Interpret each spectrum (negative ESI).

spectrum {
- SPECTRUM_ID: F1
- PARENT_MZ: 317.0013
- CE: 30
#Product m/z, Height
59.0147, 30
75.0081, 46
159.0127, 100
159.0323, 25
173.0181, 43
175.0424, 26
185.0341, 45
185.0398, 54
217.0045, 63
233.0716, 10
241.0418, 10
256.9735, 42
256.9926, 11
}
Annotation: Fragments with one fitting formula: 75.0081 C2H3O3-, 59.0147 C2H3O2-. Candidate ion formulas, none certain: C9H9N4O5S2- (83% of fragment height). If right, neutral C9H10N4O5S2, [M-H]-. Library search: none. The spectrum may be mixed. RT 142 s.

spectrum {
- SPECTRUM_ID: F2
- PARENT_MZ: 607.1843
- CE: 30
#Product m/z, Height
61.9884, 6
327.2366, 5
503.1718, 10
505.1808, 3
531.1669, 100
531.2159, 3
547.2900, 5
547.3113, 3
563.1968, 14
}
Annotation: Neutral losses: CO2 to 563.1968. Formula: undetermined. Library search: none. RT 142 s.

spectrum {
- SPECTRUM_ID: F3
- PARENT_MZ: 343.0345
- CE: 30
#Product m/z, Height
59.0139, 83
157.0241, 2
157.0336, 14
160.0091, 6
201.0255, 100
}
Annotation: Fragments with one fitting formula: 59.0139 C2H3O2-. Formula: undetermined. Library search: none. RT 147 s.

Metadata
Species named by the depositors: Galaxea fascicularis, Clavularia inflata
MS platform: ABI Sciex 6600 TripleTOF
Time: 72 h
Treatment: heat stress (33 °C)
Method: HILIC, negative mode
Material: whole coral holobiont
Run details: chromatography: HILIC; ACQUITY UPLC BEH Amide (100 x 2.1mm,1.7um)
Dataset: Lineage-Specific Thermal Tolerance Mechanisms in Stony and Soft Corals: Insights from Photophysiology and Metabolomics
